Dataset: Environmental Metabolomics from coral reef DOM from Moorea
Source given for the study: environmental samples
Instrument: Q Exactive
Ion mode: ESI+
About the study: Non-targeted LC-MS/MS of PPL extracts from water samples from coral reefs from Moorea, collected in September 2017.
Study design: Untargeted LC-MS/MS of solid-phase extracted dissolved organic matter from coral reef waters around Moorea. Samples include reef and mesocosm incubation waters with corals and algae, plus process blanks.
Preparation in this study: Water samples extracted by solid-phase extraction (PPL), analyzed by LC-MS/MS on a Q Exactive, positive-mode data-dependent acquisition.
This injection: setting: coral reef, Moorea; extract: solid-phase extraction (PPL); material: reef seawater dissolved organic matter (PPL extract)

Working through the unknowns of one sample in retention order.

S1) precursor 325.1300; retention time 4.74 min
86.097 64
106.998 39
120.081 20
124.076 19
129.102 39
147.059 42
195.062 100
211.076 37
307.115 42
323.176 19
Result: Fragments with one fitting formula: 129.102 C6H13N2O+, 124.076 C7H10NO+, 120.081 C8H10N+, 86.097 C5H12N+.

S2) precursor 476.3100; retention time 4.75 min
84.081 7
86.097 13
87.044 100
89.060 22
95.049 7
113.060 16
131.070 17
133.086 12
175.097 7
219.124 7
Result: Fragments with one fitting formula: 133.086 C6H13O3+, 131.070 C6H11O3+, 113.060 C6H9O2+, 95.049 C6H7O+, 89.060 C4H9O2+, 87.044 C4H7O2+, 86.097 C5H12N+, 84.081 C5H10N+.

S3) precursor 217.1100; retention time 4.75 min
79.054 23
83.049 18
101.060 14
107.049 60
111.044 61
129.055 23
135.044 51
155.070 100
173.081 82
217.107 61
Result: Fragments with one fitting formula: 83.049 C5H7O+, 79.054 C6H7+.

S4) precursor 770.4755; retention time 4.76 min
84.045 9
84.081 18
86.097 22
87.044 14 C4H7O2+
89.060 100 C4H9O2+
101.060 11 C5H9O2+
120.081 13
129.102 13
133.086 61 C6H13O3+
177.112 20 C8H17O4+
Result: The ion is C33H72NO18+. A better scan would help confirm this. Estimated probability 0.92.

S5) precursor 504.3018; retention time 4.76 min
87.044 4 C4H7O2+
89.060 35 C4H9O2+ (*CCOCCO)
117.055 100 C5H9O3+
133.086 25 C6H13O3+ (*CCOCCOCCO)
161.081 11 C7H13O4+
177.112 7 C8H17O4+ (*CCOCCOCCOCCO)
487.275 4
Result: [M+NH4]+ of C21H42O12, probably COC(=O)COCCOCCOCCOCCOCCOCCOCCOCCOCCO. Estimated probability 0.79.
Candidates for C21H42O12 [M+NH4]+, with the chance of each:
- COC(=O)COCCOCCOCCOCCOCCOCCOCCOCCOCCO: 0.79
- not listed: 0.21

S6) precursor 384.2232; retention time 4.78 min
87.044 31 C4H7O2+
139.039 37 C7H7O3+
181.050 32 C9H9O4+
211.060 100 C10H11O5+
243.086 80
267.086 30
303.108 45
349.128 31
367.139 26
384.218 39
Result: Ion C16H34NO9+, likely [M+NH4]+ of C16H30O9; structure open. A better scan would help confirm this. Estimated probability 0.76.

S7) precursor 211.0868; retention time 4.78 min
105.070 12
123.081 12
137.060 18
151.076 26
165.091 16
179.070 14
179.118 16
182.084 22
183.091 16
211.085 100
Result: Ion C13H11N2O+, likely [M+H]+ of C13H10N2O; structure open.

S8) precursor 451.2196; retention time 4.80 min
83.061 46 C4H7N2+
84.045 68 C4H6NO+
86.097 66 C5H12N+
120.081 88 C8H10N+
144.066 92 C6H10NO3+
180.102 55 C10H14NO2+
186.091 29 C12H12NO+
255.098 41 C11H15N2O5+
374.172 34 C19H24N3O5+ (loss of C2H7NO2)
433.209 100 C21H29N4O6+ (loss of H2O)
Result: Ion C21H31N4O7+, likely [M+H]+ of C21H30N4O7; structure open. Estimated probability 0.83.

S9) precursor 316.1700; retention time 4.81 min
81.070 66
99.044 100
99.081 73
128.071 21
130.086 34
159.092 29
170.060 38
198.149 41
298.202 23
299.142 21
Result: Losses from the precursor: NH3 to 299.142. Ranked ion formulas (unconfirmed): C14H26N3O3S+ (score 0.65, explains 86%). Top candidate: [M+H]+ of C14H25N3O3S. Assuming C14H26N3O3S+: fragments: 299.142 C14H23N2O3S+, 198.149 C11H20NO2+, 159.092 C10H11N2+, 130.086 C6H12NO2+, 128.071 C6H10NO2+, 99.081 C6H11O+, 99.044 C5H7O2+, 81.070 C6H9+.

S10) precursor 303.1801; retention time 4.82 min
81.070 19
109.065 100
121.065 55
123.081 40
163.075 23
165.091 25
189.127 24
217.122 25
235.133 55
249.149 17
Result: Losses from the precursor: 3 H2O to 249.149. Fragments with one fitting formula: 123.081 C8H11O+, 109.065 C7H9O+, 81.070 C6H9+.

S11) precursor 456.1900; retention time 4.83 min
84.081 49 C5H10N+
86.097 91 C5H12N+
120.081 47 C8H10N+
130.086 54 C6H12NO2+
343.118 42
361.130 44 C20H17N4O3+ (loss of C2H9NO3)
375.144 48 C21H19N4O3+ (loss of CH7NO3)
403.134 54
421.148 100
439.163 55 C22H23N4O6+ (loss of NH3)
Result: Best ion formula, uncertain: C22H26N5O6+. Estimated probability 0.53.

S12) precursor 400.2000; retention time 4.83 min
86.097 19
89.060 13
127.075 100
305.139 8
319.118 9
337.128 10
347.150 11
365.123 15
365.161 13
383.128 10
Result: Fragments with one fitting formula: 127.075 C7H11O2+, 89.060 C4H9O2+, 86.097 C5H12N+.

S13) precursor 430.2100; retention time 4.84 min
86.097 100
89.060 56 C4H9O2+
144.066 56
335.112 56 C17H19O7+ (loss of C3H13NO2)
349.128 47 C18H21O7+ (loss of C2H11NO2)
363.107 47
377.122 47
377.161 45 C20H25O7+ (loss of 2 H2O + NH3)
381.115 49
395.133 78
Result: Best ion formula, uncertain: C20H32NO9+. Estimated probability 0.76.

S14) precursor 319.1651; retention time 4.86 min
86.097 7 C5H12N+
120.081 6 C8H10N+
124.076 6 C7H10NO+
138.055 7 C7H8NO2+
220.121 11 C12H16N2O2+•
259.143 13
273.149 7
287.139 16 C16H19N2O3+ (loss of CH4O)
301.151 11
319.165 100 precursor
Result: Best ion formula, uncertain: C17H23N2O4+. Estimated probability 0.57.

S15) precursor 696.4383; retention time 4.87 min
87.044 18 C4H7O2+
89.060 100 C4H9O2+ (*CCOCCO)
131.070 5 C6H11O3+
133.086 65 C6H13O3+ (*CCOCCOCCO)
175.097 3
177.112 18 C8H17O4+ (*CCOCCOCCOCCO)
Result: [M+NH4]+ of C30H62O16, probably HO-PEG15-OH, OCCOCCOCCOCCOCCOCCOCCOCCOCCOCCOCCOCCOCCOCCOCCO. Class: Organooxygen compounds. Estimated probability 0.89.
Candidates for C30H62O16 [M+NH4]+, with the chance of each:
- HO-PEG15-OH, OCCOCCOCCOCCOCCOCCOCCOCCOCCOCCOCCOCCOCCOCCOCCO: 0.89
- not listed: 0.11

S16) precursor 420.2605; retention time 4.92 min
84.044 23 C4H6NO+
84.081 21 C5H10N+
86.097 92 C5H12N+
99.092 81 C5H11N2+
116.071 25 C5H10NO2+
120.081 25 C8H10N+
144.066 30 C6H10NO3+
220.133 20 C13H18NO2+
229.155 21 C11H21N2O3+
388.235 100 C20H30N5O3+ (loss of CH4O)
Result: Best ion formula, uncertain: C21H34N5O4+. Estimated probability 0.72.

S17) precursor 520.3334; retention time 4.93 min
86.097 7
87.044 100 C4H7O2+
89.060 27 C4H9O2+
95.049 6 C6H7O+
113.060 21 C6H9O2+
131.070 14 C6H11O3+
133.086 15 C6H13O3+
157.086 5 C8H13O3+
175.097 7 C8H15O4+
215.110 4
Result: Tentatively undecaethylene glycol, OCCOCCOCCOCCOCCOCCOCCOCCOCCOCCOCCO (C22H46O12, [M+NH4]+). Class: Organooxygen compounds. Estimated probability 0.70.
Candidates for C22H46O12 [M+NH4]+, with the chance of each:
- undecaethylene glycol, OCCOCCOCCOCCOCCOCCOCCOCCOCCOCCOCCO: 0.70
- not listed: 0.30

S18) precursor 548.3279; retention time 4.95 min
87.044 5 C4H7O2+
89.060 36 C4H9O2+ (*CCOCCO)
117.055 100 C5H9O3+
133.086 26 C6H13O3+ (*CCOCCOCCO)
161.081 12 C7H13O4+
177.112 8 C8H17O4+ (*CCOCCOCCOCCO)
Result: [M+NH4]+ of C23H46O13, probably COC(=O)COCCOCCOCCOCCOCCOCCOCCOCCOCCOCCO. Estimated probability 0.73.
Candidates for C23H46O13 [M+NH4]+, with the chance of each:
- COC(=O)COCCOCCOCCOCCOCCOCCOCCOCCOCCOCCO: 0.73
- O=C(O)CCOCCOCCOCCOCCOCCOCCOCCOCCOCCOCCO: 0.04
- not listed: 0.23

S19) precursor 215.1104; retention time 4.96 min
85.065 20 C5H9O+
93.070 31 C7H9+
95.086 27 C7H11+
109.065 20 C7H9O+
127.075 23 C7H11O2+ (loss of C4H8S)
135.117 26 C10H15+ (loss of CH4O2S)
155.070 30
169.105 100 C10H17S+ (loss of CH2O2)
197.070 72
215.109 31 precursor
Result: Best ion formula, uncertain: C11H19O2S+. Estimated probability 0.51.

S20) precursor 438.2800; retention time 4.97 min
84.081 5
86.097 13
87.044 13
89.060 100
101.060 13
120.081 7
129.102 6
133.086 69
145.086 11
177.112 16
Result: Fragments with one fitting formula: 145.086 C7H13O3+, 133.086 C6H13O3+, 129.102 C6H13N2O+, 120.081 C8H10N+, 101.060 C5H9O2+, 89.060 C4H9O2+, 87.044 C4H7O2+, 86.097 C5H12N+, 84.081 C5H10N+.

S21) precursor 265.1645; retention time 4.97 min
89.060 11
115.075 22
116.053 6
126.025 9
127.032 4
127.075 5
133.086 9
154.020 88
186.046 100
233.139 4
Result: Best ion formula, uncertain: C12H25O6+. A better scan would help confirm this. Some main peaks are unassigned, so the spectrum may be mixed.

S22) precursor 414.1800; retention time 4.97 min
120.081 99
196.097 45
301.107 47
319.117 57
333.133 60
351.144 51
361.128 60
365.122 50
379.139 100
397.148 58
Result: Likely metal adduct ion. Estimated probability 0.74.

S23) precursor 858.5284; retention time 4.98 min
84.045 16
84.081 19
86.097 45
89.060 100 C4H9O2+
116.071 14
120.081 15
129.102 22
133.086 70 C6H13O3+
144.065 23
177.113 21 C8H17O4+
Result: Best ion formula, uncertain: C37H80NO20+. Estimated probability 0.57.

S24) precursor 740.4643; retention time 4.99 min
86.097 5
87.044 17 C4H7O2+
89.060 100 C4H9O2+ (*CCOCCO)
131.070 6 C6H11O3+
133.086 65 C6H13O3+ (*CCOCCOCCO)
177.112 16 C8H17O4+ (*CCOCCOCCOCCO)
276.984 8
Result: [M+NH4]+ of C32H66O17, probably HO-PEG16-OH, OCCOCCOCCOCCOCCOCCOCCOCCOCCOCCOCCOCCOCCOCCOCCOCCO. Class: Organooxygen compounds. Estimated probability 0.83.
Candidates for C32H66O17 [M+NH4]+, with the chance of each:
- HO-PEG16-OH, OCCOCCOCCOCCOCCOCCOCCOCCOCCOCCOCCOCCOCCOCCOCCOCCO: 0.83
- not listed: 0.17

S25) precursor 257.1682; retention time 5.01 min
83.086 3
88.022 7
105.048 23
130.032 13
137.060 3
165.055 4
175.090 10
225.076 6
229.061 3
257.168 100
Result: Fragments with one fitting formula: 83.086 C6H11+. Ranked ion formulas (unconfirmed): C13H25N2OS+ (score 0.34, explains 63%).

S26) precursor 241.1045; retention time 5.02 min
93.070 4 C7H9+
107.086 2 C8H11+
111.044 2 C6H7O2+
121.065 3 C8H9O+
135.080 3 C9H11O+
153.091 3 C9H13O2+ (loss of CH5NaO3)
163.075 21 C10H11O2+ (loss of H7NaO3)
181.086 4 C10H13O3+ (loss of H5NaO2)
224.165 3
241.105 100 precursor
Result: Ion C10H18NaO5+, likely [M+Na]+ of C10H18O5; structure open. Estimated probability 0.80.

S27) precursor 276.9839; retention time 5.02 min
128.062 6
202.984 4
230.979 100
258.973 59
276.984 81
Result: Likely inorganic or metal-containing ion. Estimated probability 0.80.

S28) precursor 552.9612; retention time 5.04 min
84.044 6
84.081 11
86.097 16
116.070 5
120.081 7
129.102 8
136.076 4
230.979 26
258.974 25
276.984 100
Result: Likely inorganic or metal-containing ion. Estimated probability 0.80.

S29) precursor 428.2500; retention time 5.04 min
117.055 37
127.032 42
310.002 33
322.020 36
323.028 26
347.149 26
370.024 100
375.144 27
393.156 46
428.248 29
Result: Best ion formula, uncertain: C18H38NO10+. A better scan would help confirm this. Some main peaks are unassigned, so the spectrum may be mixed.

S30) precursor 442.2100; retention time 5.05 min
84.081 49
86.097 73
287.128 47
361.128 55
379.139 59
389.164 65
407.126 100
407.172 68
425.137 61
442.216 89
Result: Losses from the precursor: H2O + NH3 to 407.172. Fragments with one fitting formula: 86.097 C5H12N+, 84.081 C5H10N+.
